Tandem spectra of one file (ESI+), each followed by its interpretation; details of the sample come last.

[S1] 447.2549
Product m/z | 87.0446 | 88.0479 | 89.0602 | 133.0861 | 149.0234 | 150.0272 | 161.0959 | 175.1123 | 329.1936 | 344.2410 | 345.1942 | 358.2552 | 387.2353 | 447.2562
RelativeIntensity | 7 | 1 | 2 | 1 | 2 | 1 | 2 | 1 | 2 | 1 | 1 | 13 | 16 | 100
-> Ion C20H40NaO9+, likely [M+Na]+ of C20H40O9; structure open. This ion alone may not settle the call. (p = 0.80). Observed at 4.8 min.
Fragment ions: 87.0446 C4H7O2+; 89.0602 C4H9O2+; 133.0861 C6H13O3+; 149.0234 C8H5O3+; 161.0959 C11H13O+; 175.1123 C12H15O+; 329.1936 C15H30NaO6+; 387.2353 C18H36NaO7+; 447.2562 precursor

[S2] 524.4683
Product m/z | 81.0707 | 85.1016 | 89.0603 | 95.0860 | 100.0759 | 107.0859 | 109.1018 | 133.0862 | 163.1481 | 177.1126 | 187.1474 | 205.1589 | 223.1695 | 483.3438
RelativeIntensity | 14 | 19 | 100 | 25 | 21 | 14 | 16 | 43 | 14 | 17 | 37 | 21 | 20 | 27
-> Low-mass fragments fit 163.1481 C12H19+, 109.1018 C8H13+, 107.0859 C8H11+, 95.0860 C7H11+, 89.0603 C4H9O2+, 85.1016 C6H13+, 81.0707 C6H9+. Commonly read as 89.0603 (polyethylene glycol unit), though other structures fit. Observed at 7.6 min.

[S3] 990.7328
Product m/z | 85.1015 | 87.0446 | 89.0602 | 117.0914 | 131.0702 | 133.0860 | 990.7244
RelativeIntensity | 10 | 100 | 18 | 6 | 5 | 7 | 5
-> Low-mass fragments fit 89.0602 C4H9O2+, 87.0446 C4H7O2+, 85.1015 C6H13+. Commonly read as 89.0602 (polyethylene glycol unit), though other structures fit. Observed at 8.5 min.

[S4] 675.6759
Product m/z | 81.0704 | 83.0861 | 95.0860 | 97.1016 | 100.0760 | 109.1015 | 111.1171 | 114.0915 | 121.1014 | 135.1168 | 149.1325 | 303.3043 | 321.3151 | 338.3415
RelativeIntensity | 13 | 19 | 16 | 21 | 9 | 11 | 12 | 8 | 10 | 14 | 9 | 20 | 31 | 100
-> A weak lead: FA 22:1 amide, C22H43NO, [2M+H]+. This ion alone may not settle the call. (p = 0.88). Observed at 8.1 min.
Fragment ions: 81.0704 C6H9+; 83.0861 C6H11+; 95.0860 C7H11+; 97.1016 C7H13+; 100.0760 C5H10NO+; 109.1015 C8H13+; 111.1171 C8H15+; 114.0915 C6H12NO+; 121.1014 C9H13+; 135.1168 C10H15+; 149.1325 C11H17+; 303.3043 C22H39+; 321.3151 C22H41O+; 338.3415 C22H44NO+

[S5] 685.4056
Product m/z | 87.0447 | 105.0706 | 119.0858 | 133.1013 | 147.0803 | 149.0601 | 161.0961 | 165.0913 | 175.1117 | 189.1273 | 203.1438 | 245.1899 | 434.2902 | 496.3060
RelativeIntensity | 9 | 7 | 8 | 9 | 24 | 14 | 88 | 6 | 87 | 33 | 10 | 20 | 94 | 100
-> Low-mass fragments fit 133.1013 C10H13+, 119.0858 C9H11+, 105.0706 C8H9+, 87.0447 C4H7O2+. Observed at 6.2 min.

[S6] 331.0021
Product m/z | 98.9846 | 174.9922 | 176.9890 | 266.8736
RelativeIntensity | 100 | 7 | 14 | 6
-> Reads as inorganic or metal-containing ion. (p = 0.80). Observed at 3.2 min.

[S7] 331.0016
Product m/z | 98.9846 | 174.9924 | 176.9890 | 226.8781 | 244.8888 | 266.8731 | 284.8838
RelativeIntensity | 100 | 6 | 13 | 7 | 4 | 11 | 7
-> Reads as inorganic or metal-containing ion. (p = 0.80). Observed at 5.0 min.

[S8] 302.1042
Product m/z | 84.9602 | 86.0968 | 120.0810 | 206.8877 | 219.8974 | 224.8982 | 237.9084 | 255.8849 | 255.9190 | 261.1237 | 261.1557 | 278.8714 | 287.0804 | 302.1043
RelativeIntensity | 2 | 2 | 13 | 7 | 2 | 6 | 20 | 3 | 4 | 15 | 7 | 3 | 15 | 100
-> Composition C12H17N5NaOS+; not identified further. This ion alone may not settle the call. Observed at 4.4 min.

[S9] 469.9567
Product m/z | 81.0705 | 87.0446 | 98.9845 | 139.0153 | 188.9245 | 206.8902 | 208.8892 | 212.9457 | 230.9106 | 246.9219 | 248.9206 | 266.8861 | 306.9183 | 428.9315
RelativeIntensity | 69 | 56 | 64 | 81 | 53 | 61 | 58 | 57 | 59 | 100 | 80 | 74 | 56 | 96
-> Low-mass fragments fit 87.0446 C4H7O2+, 81.0705 C6H9+. Observed at 6.3 min.

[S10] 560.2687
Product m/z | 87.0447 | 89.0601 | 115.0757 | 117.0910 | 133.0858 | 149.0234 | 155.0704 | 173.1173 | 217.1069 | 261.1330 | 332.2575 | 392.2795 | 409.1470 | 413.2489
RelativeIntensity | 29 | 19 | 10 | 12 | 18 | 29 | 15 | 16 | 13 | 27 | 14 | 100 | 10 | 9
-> Low-mass fragments fit 89.0601 C4H9O2+, 87.0447 C4H7O2+. Commonly read as 89.0601 (polyethylene glycol unit), though other structures fit. Candidate ion formulas, none certain: C30H42NO7S+ (85% of fragment height). Observed at 4.9 min.

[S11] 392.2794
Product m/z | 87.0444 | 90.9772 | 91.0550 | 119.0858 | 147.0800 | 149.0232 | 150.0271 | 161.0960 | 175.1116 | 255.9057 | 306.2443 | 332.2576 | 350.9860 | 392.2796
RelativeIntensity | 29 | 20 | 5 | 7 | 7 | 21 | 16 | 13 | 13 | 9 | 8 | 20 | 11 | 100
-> Ion formula probably C23H38NO4+. (p = 0.79). Observed at 4.1 min.
Fragment ions: 87.0444 C4H7O2+; 91.0550 C7H7+; 119.0858 C9H11+; 147.0800 C10H11O+; 149.0232 C8H5O3+; 161.0960 C11H13O+; 175.1116 C12H15O+; 306.2443 C19H32NO2+; 332.2576 C21H34NO2+; 392.2796 precursor

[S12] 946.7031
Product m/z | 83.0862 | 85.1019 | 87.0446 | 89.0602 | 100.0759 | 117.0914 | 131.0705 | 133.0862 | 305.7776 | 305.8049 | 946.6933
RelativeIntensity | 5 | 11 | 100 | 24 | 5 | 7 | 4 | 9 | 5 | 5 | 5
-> Low-mass fragments fit 89.0602 C4H9O2+, 87.0446 C4H7O2+, 85.1019 C6H13+. Commonly read as 89.0602 (polyethylene glycol unit), though other structures fit. Observed at 8.5 min.

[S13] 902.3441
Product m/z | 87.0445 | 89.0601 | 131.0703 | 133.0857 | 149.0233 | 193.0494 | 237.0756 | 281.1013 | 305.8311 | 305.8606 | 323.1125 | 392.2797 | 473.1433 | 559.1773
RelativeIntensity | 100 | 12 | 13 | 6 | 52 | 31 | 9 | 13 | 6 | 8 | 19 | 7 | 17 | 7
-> Low-mass fragments fit 89.0601 C4H9O2+, 87.0445 C4H7O2+. Observed at 6.4 min.

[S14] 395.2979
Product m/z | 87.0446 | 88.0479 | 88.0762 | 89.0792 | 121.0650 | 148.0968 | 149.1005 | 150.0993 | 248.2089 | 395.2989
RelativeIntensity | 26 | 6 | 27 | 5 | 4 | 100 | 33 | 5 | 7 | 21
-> Ion formula probably C23H40NO4+. The selected precursor is its M+1 isotope peak. (p = 0.66). Observed at 5.7 min.

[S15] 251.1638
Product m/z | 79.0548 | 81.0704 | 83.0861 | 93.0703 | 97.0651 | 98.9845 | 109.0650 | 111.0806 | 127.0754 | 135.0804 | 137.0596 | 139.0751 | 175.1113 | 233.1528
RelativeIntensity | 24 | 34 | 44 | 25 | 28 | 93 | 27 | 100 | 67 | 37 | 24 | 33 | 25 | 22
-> Ion C15H23O3+, likely [M+H]+ of C15H22O3; structure open. (p = 0.84). Observed at 4.4 min.
Fragment ions: 79.0548 C6H7+; 81.0704 C6H9+; 83.0861 C6H11+; 93.0703 C7H9+; 97.0651 C6H9O+; 109.0650 C7H9O+; 111.0806 C7H11O+; 127.0754 C7H11O2+; 135.0804 C9H11O+; 137.0596 C8H9O2+; 139.0751 C8H11O2+; 175.1113 C12H15O+; 233.1528 C15H21O2+

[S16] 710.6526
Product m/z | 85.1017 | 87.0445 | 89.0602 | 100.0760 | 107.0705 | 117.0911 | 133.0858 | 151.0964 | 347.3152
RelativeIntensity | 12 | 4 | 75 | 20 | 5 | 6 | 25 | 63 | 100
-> Tentatively 2-[2-(2-tetradecoxyethoxy)ethoxy]ethanol, CCCCCCCCCCCCCCOCCOCCOCCO or a related isomer (C20H42O4, [2M+NH4]+). Likely class: Organooxygen compounds. This ion alone may not settle the call. (p = 0.54). Observed at 7.3 min.
Fragment ions: 85.1017 C6H13+; 87.0445 C4H7O2+; 100.0760 C5H10NO+; 107.0705 C4H11O3+; 117.0911 C6H13O2+; 151.0964 C6H15O4+; 347.3152 C20H43O4+

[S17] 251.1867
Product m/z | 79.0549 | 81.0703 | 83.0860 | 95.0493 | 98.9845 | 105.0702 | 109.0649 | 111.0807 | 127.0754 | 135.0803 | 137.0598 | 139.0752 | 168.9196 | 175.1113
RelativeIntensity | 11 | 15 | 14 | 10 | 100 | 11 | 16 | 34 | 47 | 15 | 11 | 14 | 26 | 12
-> No annotation. Observed at 4.5 min.

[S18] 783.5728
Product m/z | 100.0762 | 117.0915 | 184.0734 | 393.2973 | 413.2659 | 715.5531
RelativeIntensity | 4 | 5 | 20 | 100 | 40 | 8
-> Ion C46H80NaO8+, likely [M+Na]+ of C46H80O8; structure open. (p = 0.79). Observed at 7.9 min.
Fragment ions: 117.0915 C6H13O2+; 184.0734 C9H12O4+•; 393.2973 C22H42NaO4+; 413.2659 C24H38NaO4+

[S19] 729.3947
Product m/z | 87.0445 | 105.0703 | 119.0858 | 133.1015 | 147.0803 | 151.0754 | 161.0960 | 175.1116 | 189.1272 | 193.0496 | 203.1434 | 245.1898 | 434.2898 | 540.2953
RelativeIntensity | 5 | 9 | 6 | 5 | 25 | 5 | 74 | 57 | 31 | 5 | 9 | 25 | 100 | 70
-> Low-mass fragments fit 133.1015 C10H13+, 119.0858 C9H11+, 105.0703 C8H9+. Observed at 6.1 min.

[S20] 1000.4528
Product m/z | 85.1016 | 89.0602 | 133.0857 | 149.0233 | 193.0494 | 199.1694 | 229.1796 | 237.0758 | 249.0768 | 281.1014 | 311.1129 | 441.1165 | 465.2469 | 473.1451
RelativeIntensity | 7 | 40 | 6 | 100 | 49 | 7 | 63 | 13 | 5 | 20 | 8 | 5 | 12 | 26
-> Low-mass fragments fit 89.0602 C4H9O2+, 85.1016 C6H13+. Commonly read as 89.0602 (polyethylene glycol unit), though other structures fit. Observed at 6.8 min.

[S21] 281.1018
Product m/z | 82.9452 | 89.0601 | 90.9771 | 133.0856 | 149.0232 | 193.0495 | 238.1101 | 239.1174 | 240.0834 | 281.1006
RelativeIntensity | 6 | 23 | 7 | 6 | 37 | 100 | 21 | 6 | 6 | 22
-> Ion formula probably C14H17O6+. This scan alone may not settle the call. (p = 0.90). Observed at 3.7 min.
Fragment ions: 89.0601 C4H9O2+; 133.0856 C6H13O3+; 149.0232 C8H5O3+; 193.0495 C10H9O4+; 281.1006 precursor

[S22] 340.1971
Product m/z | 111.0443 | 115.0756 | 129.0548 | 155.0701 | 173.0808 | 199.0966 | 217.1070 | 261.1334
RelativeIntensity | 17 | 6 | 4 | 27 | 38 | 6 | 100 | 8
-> Ion C14H30NO8+, likely [M+NH4]+ of C14H26O8; structure open. Much of the strong signal is not assigned to this ion. Observed at 3.5 min.

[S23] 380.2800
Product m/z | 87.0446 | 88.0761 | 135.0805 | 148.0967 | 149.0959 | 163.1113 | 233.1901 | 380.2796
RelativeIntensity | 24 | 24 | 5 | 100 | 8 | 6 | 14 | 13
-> Ion formula probably C22H38NO4+. (p = 0.90). Observed at 3.7 min.
Fragment ions: 87.0446 C4H7O2+; 88.0761 C4H10NO+; 135.0805 C9H11O+; 148.0967 C6H14NO3+; 149.0959 C10H13O+; 163.1113 C11H15O+; 233.1901 C16H25O+; 380.2796 precursor

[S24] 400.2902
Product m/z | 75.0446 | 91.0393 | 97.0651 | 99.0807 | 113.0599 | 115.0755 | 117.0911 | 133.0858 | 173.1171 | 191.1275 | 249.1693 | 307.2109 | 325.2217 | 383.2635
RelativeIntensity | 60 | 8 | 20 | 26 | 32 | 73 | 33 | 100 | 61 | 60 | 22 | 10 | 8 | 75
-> Ion C18H42NO8+, likely [M+NH4]+ of C18H38O8; structure open. (p = 0.90). Observed at 3.9 min.
Fragment ions: 75.0446 C3H7O2+; 91.0393 C3H7O3+; 97.0651 C6H9O+; 99.0807 C6H11O+; 113.0599 C6H9O2+; 115.0755 C6H11O2+; 117.0911 C6H13O2+; 133.0858 C6H13O3+; 173.1171 C9H17O3+; 191.1275 C9H19O4+; 307.2109 C15H31O6+; 325.2217 C15H33O7+; 383.2635 C18H39O8+

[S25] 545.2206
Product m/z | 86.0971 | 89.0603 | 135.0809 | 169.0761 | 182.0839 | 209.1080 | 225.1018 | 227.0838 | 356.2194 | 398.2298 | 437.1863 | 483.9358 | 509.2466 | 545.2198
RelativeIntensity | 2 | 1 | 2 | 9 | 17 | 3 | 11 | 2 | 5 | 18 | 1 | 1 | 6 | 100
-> Precursor loses HCl to 509.2466. Low-mass fragments fit 89.0603 C4H9O2+, 86.0971 C5H12N+. Observed at 5.5 min.

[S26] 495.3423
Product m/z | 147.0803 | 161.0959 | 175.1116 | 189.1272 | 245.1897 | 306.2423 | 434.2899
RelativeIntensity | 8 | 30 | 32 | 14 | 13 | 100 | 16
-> Candidate ion formulas, none certain: C27H47N2O6+ (100% of fragment height). Observed at 5.4 min.

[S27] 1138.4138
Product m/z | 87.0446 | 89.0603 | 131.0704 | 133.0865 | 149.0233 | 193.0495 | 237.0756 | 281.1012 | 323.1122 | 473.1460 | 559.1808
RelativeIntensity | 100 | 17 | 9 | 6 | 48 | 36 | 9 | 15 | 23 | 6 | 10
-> Low-mass fragments fit 89.0603 C4H9O2+, 87.0446 C4H7O2+. Commonly read as 89.0603 (polyethylene glycol unit), though other structures fit. Observed at 6.5 min.

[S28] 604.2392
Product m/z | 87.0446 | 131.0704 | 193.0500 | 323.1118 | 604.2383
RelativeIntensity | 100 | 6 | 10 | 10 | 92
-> Low-mass fragments fit 87.0446 C4H7O2+. Candidate ion formulas, none certain: C30H38NO12+ (80% of fragment height); C31H42NO7S2+ (80% of fragment height). Observed at 4.5 min.

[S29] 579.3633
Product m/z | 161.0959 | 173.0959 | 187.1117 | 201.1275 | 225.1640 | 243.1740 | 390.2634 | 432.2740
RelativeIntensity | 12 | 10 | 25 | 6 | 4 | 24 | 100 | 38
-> Candidate ion formulas, none certain: C31H51N2O8+ (100% of fragment height). Observed at 5.5 min.

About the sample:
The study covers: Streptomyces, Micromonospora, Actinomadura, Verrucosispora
Instrument: Q Exactive
Material: bacterial culture crude extract
Time: 7 days
Medium: medium A1
Method: Q Exactive, C18, positive mode
Strain: PTE-014
Extract: ethyl acetate
Study: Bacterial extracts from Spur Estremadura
